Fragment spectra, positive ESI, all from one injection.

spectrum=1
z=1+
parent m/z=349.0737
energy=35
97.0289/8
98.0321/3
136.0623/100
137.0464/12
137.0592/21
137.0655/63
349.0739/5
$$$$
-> [M+H]+ of C10H14N5O7P; a weak lead is adenosine 5'-monophosphate, Nc1ncnc2c1ncn2C1OC(COP(=O)(O)O)C(O)C1O or something close to it. What was isolated is the M+1 isotope of that ion. Confidence 0.59. Retention 70 s.

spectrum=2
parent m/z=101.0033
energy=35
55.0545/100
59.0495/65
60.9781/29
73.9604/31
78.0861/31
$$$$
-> Ion formula C2H6NaOS+; adduct and structure open. This ion alone may not settle the call. Much of the strong signal is not assigned to this ion. Retention 71 s.

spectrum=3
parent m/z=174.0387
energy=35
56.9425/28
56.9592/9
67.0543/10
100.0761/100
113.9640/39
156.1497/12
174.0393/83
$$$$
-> Ion formula C5H5N5NaO+; adduct and structure open. This ion alone may not settle the call. Much of the strong signal is not assigned to this ion. Retention 71 s.

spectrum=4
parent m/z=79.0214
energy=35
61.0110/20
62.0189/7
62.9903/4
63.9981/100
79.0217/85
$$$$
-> C2H6OS, seen as [M+H]+; assigned to Dimethyl sulfoxide, C[S+](C)[O-]. Confidence 0.90. Retention 72 s.
Possible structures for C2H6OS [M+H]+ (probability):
  Dimethyl sulfoxide, C[S+](C)[O-] (90%)
  other (10%)
Fragment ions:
  79.0217 C2H7OS+ (precursor)
  62.9903 CH3OS+ loss of CH4
  61.0110 C2H5S+ loss of H2O

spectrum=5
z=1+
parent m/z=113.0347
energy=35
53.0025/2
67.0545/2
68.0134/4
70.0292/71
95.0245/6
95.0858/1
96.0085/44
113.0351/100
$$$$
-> Likely Uracil, O=c1cc[nH]c(=O)[nH]1 or a close isomer (C4H4N2O2, [M+H]+). Likely class: Diazines. Confidence 0.81. Retention 72 s.
Possible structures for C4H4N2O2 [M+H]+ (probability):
  Uracil, O=c1cc[nH]c(=O)[nH]1 (47%)
  other (53%)
Fragment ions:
  113.0351 C4H5N2O2+ (precursor)
  96.0085 C4H2NO2+ loss of NH3
  95.0245 C4H3N2O+ loss of H2O
  70.0292 C3H4NO+ loss of HNCO
  68.0134 C3H2NO+ loss of CH3NO

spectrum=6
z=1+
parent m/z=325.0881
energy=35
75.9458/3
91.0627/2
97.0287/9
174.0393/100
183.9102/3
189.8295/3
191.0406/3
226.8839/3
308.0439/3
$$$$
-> Tentative composition C10H10N10NaO2+. This ion alone may not settle the call. Confidence 0.90. Retention 73 s.
Fragment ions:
  174.0393 C5H5N5NaO+ loss of C5H5N5O

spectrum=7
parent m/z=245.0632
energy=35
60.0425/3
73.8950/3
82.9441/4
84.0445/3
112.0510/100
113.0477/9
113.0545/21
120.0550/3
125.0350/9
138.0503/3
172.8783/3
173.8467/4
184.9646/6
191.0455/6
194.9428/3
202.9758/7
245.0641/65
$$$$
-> Low-mass fragments fit 125.0350 C5H5N2O2+, 112.0510 C4H6N3O+. Candidate ion formulas, none certain: C6H9N6O5+, score 0.16. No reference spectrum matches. Retention 73 s.

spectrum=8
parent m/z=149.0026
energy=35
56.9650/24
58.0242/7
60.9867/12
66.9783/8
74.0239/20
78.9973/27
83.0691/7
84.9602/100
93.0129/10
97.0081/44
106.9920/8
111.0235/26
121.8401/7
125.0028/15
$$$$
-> Reads as calcium adduct ion (CaC5H5N2O+). Confidence 0.70. Retention 73 s.

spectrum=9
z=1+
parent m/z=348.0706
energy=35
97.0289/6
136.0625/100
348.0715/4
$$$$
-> [M+H]+ of C10H14N5O7P; a weak lead is adenosine 5'-monophosphate, Nc1ncnc2c1ncn2C1OC(COP(=O)(O)O)C(O)C1O or something close to it. This scan alone may not settle the call. Confidence 0.57. Retention 74 s.
Possible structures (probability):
  adenosine 5'-monophosphate, Nc1ncnc2c1ncn2C1OC(COP(=O)(O)O)C(O)C1O as [M+H]+ (37%)
  2'-Adenylic acid, Nc1ncnc2c1ncn2C1OC(CO)C(O)C1OP(=O)(O)O as [M+H]+ (10%)
  3'-AMP, Nc1ncnc2c1ncn2C1OC(CO)C(OP(=O)(O)O)C1O as [M+H]+ (4%)
  Alpha-adenosine monophosphate, Nc1ncnc2ncn(C3OC(COP(=O)(O)O)C(O)C3O)c12 as [M+H]+ (3%)
  Nc1ncnc2c1ncn2C1OC(CO)C(O[P+](O)(O)O)C1O as [M]+ (3%)
  other (43%)
Fragment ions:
  348.0715 C10H15N5O7P+ (precursor)
  136.0625 C5H6N5+
  97.0289 C5H5O2+

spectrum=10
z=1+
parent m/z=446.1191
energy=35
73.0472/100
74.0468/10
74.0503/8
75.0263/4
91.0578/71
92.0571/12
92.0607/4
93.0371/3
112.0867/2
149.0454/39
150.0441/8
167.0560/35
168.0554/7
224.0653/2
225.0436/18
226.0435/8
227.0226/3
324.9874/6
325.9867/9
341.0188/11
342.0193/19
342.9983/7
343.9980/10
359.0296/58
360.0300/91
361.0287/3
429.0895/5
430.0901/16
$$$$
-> Likely siloxane background ion. Confidence 0.95. Retention 74 s.

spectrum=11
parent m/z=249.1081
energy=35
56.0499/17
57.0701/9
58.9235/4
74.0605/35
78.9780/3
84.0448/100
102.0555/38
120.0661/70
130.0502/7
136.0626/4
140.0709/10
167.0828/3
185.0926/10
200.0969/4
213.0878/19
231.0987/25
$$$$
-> [M+H]+ of C9H16N2O6, probably gamma-glutamylthreonine, CC(O)C(NC(=O)CCC(N)C(=O)O)C(=O)O. Confidence 0.76. Retention 75 s.
Possible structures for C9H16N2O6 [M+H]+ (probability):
  gamma-glutamylthreonine, CC(O)C(NC(=O)CCC(N)C(=O)O)C(=O)O (76%)
  other (24%)
Fragment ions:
  231.0987 C9H15N2O5+ loss of H2O
  213.0878 C9H13N2O4+ loss of 2 H2O
  185.0926 C8H13N2O3+ loss of CH2O2 + H2O
  140.0709 C7H10NO2+ loss of C2H7NO4
  130.0502 C5H8NO3+ (*C(=O)CCC(N)C(=O)O)
  120.0661 C4H10NO3+ (*NC(C(=O)O)C(C)O)
  102.0555 C4H8NO2+ (*CCC(N)C(=O)O)
  84.0448 C4H6NO+ loss of C5H11NO5
  74.0605 C3H8NO+ loss of C6H9NO5
  57.0701 C4H9+ loss of C5H8N2O6
  56.0499 C3H6N+ loss of C6H11NO6

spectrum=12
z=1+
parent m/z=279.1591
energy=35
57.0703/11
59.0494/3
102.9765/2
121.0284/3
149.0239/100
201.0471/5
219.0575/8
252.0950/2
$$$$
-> Likely Dibutyl phthalate, CCCCOC(=O)c1ccccc1C(=O)OCCCC or a close isomer (C16H22O4, [M+H]+). Confidence 0.81. Retention 75 s.
Possible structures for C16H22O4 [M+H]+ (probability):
  Dibutyl phthalate, CCCCOC(=O)c1ccccc1C(=O)OCCCC (81%)
  Diisobutyl phthalate, CC(C)COC(=O)c1ccccc1C(=O)OCC(C)C (6%)
  other (13%)
Fragment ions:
  149.0239 C8H5O3+ loss of C8H18O
  57.0703 C4H9+

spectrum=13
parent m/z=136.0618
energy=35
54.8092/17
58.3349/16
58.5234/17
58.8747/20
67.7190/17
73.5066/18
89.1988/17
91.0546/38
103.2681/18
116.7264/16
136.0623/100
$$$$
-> Tentative composition C5H6N5+. This scan alone may not settle the call. Much of the strong signal is not assigned to this ion. Retention 75 s.

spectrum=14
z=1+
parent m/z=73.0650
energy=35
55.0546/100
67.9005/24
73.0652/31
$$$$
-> Tentative composition C4H9O+. Confidence 0.73. Retention 75 s.
Possible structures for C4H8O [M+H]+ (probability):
  2-methylpropanal, CC(C)C=O (14%)
  Butanone, CCC(C)=O (7%)
  Butanal, CCCC=O (4%)
  other (75%)
Fragment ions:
  73.0652 C4H9O+ (precursor)
  55.0546 C4H7+ loss of H2O

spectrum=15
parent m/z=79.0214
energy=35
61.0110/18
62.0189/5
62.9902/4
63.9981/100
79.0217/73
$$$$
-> C2H6OS, seen as [M+H]+; assigned to Dimethyl sulfoxide, C[S+](C)[O-]. Confidence 0.90. Retention 75 s.
Possible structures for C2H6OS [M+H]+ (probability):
  Dimethyl sulfoxide, C[S+](C)[O-] (90%)
  other (10%)
Fragment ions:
  79.0217 C2H7OS+ (precursor)
  61.0110 C2H5S+ loss of H2O

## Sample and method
Species: Vibrio cholerae
Instrument: Thermo Fusion Orbitrap
Sample: material: bacterial cells; method: rp pos; strain: N16961 background; factor: mutanat; sample source: Bacterial origin
Dataset: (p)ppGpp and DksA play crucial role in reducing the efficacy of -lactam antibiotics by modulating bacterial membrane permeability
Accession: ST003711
